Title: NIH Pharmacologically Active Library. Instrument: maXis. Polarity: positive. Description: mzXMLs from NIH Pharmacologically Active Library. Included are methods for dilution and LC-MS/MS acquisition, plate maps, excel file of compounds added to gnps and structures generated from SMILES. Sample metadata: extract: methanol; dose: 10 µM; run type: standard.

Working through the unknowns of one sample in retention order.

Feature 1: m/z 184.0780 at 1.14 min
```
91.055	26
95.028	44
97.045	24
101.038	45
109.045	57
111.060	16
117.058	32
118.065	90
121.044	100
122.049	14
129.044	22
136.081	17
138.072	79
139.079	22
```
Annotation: Tentatively 4-fluorophenylalanine, NC(Cc1ccc(F)cc1)C(=O)O or a related isomer (C9H10FNO2, [M+H]+).
Ranked candidates for C9H10FNO2 [M+H]+: 4-fluorophenylalanine, NC(Cc1ccc(F)cc1)C(=O)O: 0.43; m-fluoro-phenylalanine, NC(Cc1cccc(F)c1)C(=O)O: 0.08; 2-fluorophenylalanine, NC(Cc1ccccc1F)C(=O)O: 0.07; none of these: 0.42
Peak assignments: m/z 138.072 C8H9FN+ loss of CH2O2; m/z 121.044 C8H6F+ loss of CH5NO2; m/z 111.060 C7H8F+ loss of C2H3NO2; m/z 109.045 C7H6F+ loss of C2H5NO2; m/z 97.045 C6H6F+ loss of C3H5NO2; m/z 95.028 C6H4F+ loss of C3H7NO2

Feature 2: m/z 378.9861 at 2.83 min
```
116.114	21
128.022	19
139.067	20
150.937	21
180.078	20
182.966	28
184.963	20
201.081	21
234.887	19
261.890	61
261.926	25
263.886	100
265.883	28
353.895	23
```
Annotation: Likely inorganic or metal-containing ion. This scan alone may not settle the call.

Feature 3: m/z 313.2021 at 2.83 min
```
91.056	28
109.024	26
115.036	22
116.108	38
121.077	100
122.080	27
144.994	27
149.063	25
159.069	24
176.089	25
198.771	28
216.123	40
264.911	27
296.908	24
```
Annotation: Tentative composition C18H25N4O+. This scan alone may not settle the call. Much of the strong signal is not assigned to this ion.

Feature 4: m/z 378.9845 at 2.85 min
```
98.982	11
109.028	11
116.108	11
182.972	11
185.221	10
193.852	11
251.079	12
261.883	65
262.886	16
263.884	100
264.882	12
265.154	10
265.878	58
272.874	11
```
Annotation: Likely inorganic or metal-containing ion. This scan alone may not settle the call.

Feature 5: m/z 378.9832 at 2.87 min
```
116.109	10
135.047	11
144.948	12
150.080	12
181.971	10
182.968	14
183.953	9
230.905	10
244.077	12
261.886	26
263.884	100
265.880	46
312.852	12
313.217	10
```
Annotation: Likely inorganic or metal-containing ion. This scan alone may not settle the call.

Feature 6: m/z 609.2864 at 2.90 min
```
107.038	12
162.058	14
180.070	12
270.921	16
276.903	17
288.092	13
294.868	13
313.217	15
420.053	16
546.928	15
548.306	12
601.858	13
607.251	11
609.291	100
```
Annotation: Tentative composition C29H46NaO12+. This ion alone may not settle the call. Much of the strong signal is not assigned to this ion.

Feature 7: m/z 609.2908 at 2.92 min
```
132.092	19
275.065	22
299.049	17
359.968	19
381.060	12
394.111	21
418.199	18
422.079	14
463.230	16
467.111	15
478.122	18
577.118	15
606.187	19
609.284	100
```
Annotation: The ion is C29H46NaO12+. This ion alone may not settle the call.

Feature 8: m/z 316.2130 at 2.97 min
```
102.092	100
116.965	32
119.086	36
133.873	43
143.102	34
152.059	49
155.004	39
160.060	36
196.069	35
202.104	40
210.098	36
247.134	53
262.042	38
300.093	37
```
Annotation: Tentative composition C16H30NO5+. This scan alone may not settle the call. Much of the strong signal is not assigned to this ion.

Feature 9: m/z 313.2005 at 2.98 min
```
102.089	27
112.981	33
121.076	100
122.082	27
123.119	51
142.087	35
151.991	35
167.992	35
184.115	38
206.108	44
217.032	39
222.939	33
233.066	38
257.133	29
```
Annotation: Tentative composition C18H25N4O+. This scan alone may not settle the call. Much of the strong signal is not assigned to this ion.

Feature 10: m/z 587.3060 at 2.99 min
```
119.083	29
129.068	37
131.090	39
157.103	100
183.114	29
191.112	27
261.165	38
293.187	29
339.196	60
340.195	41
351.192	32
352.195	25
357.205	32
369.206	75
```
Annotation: The ion is C29H47O12+. Much of the strong signal is not assigned to this ion.

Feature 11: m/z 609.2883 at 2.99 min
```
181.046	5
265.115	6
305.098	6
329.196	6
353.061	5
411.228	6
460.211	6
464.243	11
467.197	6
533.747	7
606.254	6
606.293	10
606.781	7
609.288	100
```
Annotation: The ion is C29H46NaO12+. This ion alone may not settle the call.

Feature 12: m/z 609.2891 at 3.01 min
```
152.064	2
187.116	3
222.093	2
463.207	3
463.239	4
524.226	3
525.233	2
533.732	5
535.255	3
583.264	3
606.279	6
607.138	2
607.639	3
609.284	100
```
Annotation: The ion is C29H46NaO12+. This ion alone may not settle the call.

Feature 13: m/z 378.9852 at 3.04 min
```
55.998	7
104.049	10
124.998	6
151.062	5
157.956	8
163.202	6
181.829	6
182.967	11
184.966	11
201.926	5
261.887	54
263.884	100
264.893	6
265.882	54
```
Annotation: Likely inorganic or metal-containing ion.

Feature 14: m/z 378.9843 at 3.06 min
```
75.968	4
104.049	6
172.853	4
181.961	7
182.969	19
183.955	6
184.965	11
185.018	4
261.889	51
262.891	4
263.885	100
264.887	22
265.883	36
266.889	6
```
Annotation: Likely inorganic or metal-containing ion.

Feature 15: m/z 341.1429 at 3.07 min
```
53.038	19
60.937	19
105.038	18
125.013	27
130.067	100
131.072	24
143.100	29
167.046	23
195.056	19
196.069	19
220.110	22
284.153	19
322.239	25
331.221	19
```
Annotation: The ion is C20H22ClN2O+. Much of the strong signal is not assigned to this ion.

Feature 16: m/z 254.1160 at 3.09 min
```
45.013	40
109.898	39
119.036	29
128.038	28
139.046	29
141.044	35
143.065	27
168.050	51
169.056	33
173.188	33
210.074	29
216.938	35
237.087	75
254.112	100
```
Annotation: [M+H]+ of C12H11N7; best candidate, uncertain: Triamterene, Nc1nc(N)c2nc(-c3ccccc3)c(N)nc2n1. Much of the strong signal is not assigned to this ion.

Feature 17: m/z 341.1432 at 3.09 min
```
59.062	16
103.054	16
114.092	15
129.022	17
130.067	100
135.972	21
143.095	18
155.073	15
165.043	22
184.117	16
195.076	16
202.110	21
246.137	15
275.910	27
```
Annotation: The ion is C20H22ClN2O+. Much of the strong signal is not assigned to this ion.

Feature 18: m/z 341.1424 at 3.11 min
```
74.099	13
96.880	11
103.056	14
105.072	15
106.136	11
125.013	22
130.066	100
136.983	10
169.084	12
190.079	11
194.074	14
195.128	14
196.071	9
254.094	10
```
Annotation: Likely OC1(c2ccc(Cl)cc2)CCN(Cc2c[nH]c3ccccc23)CC1 (C20H21ClN2O, [M+H]+). Likely class: Piperidines.
Ranked candidates for C20H21ClN2O [M+H]+: OC1(c2ccc(Cl)cc2)CCN(Cc2c[nH]c3ccccc23)CC1: 0.84; 4-(3-chlorophenyl)-1-(1H-indol-3-ylmethyl)piperidin-4-ol, OC1(c2cccc(Cl)c2)CCN(Cc2c[nH]c3ccccc23)CC1: 0.04; 3-(4-chlorophenyl)-1-(1H-indol-3-ylmethyl)piperidin-3-ol, OC1(c2ccc(Cl)cc2)CCCN(Cc2c[nH]c3ccccc23)C1: 0.03; none of these: 0.09
Peak assignments: m/z 194.074 C11H13ClN+ loss of C9H9NO; m/z 130.066 C9H8N+ indolylmethyl (quinolinium); m/z 125.013 C7H6Cl+ chlorobenzyl

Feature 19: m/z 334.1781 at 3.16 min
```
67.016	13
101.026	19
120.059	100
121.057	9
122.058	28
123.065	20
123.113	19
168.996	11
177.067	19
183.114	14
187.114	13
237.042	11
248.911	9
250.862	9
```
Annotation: [M+Na]+ of C20H25NO2; best candidate, uncertain: Adiphenine, CCN(CC)CCOC(=O)C(c1ccccc1)c1ccccc1. Likely class: Benzene and substituted derivatives. This ion alone may not settle the call.

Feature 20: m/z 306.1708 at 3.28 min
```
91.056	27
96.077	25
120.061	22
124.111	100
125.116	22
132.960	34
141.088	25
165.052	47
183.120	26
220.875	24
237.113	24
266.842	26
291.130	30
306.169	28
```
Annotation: Tentative composition C17H24NO4+. This scan alone may not settle the call. Much of the strong signal is not assigned to this ion.

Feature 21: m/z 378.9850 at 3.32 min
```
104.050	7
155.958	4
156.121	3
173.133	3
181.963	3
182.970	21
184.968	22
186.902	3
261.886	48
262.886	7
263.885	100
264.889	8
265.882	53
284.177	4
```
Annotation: Likely inorganic or metal-containing ion.

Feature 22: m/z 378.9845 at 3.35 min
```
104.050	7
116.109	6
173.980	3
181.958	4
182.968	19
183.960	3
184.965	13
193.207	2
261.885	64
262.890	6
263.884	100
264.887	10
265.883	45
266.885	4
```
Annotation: Likely inorganic or metal-containing ion.

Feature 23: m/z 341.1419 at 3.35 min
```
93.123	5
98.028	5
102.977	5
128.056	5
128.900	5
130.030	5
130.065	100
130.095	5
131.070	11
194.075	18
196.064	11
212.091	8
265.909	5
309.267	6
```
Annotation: [M+H]+ of C20H21ClN2O; best candidate, uncertain: OC1(c2ccc(Cl)cc2)CCN(Cc2c[nH]c3ccccc23)CC1. Likely class: Piperidines.
Ranked candidates for C20H21ClN2O [M+H]+: OC1(c2ccc(Cl)cc2)CCN(Cc2c[nH]c3ccccc23)CC1: 0.61; 3-(4-chlorophenyl)-1-(1H-indol-3-ylmethyl)piperidin-3-ol, OC1(c2ccc(Cl)cc2)CCCN(Cc2c[nH]c3ccccc23)C1: 0.07; none of these: 0.32
Peak assignments: m/z 130.065 C9H8N+

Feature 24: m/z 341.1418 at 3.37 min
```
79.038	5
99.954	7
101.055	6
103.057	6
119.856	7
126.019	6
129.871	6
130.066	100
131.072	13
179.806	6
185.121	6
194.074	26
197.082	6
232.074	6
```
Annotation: [M+H]+ of C20H21ClN2O; best candidate, uncertain: OC1(c2ccc(Cl)cc2)CCN(Cc2c[nH]c3ccccc23)CC1. Likely class: Piperidines.
Ranked candidates for C20H21ClN2O [M+H]+: OC1(c2ccc(Cl)cc2)CCN(Cc2c[nH]c3ccccc23)CC1: 0.61; 4-(3-chlorophenyl)-1-(1H-indol-3-ylmethyl)piperidin-4-ol, OC1(c2cccc(Cl)c2)CCN(Cc2c[nH]c3ccccc23)CC1: 0.10; none of these: 0.29
Peak assignments: m/z 197.082 C10H14ClN2+ loss of C10H8O; m/z 194.074 C11H13ClN+ loss of C9H9NO; m/z 130.066 C9H8N+

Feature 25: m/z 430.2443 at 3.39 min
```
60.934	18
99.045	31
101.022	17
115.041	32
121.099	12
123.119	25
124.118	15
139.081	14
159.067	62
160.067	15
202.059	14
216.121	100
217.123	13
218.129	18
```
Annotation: Likely COC(=O)CCC(=O)OCCN1C(C)(C)CC(OC(=O)CCC(=O)OC)CC1(C)C (C21H35NO8, [M+H]+).
Ranked candidates for C21H35NO8 [M+H]+: COC(=O)CCC(=O)OCCN1C(C)(C)CC(OC(=O)CCC(=O)OC)CC1(C)C: 0.74; none of these: 0.26
Peak assignments: m/z 216.121 C10H18NO4+; m/z 121.099 C9H13+; m/z 101.022 C4H5O3+; m/z 99.045 C5H7O2+

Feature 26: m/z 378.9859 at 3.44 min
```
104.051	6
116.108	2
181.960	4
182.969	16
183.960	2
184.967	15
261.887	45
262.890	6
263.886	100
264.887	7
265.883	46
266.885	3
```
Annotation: Likely inorganic or metal-containing ion.

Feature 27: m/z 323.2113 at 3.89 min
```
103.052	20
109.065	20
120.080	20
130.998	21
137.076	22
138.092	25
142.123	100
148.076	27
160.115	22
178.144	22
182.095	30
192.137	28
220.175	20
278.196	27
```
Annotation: Likely CN1C2CCC1CC(OC(c1ccccc1)c1ccccc1N)C2 (C21H26N2O, [M+H]+). Much of the strong signal is not assigned to this ion.

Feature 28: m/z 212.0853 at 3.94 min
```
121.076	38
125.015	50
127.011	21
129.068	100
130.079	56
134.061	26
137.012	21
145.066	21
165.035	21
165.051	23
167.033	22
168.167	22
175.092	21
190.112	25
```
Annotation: Tentative composition C11H15ClNO+.

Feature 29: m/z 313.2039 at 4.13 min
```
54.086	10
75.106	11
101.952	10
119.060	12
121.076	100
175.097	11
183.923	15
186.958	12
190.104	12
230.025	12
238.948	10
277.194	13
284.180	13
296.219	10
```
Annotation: Tentative composition C18H25N4O+. This scan alone may not settle the call.
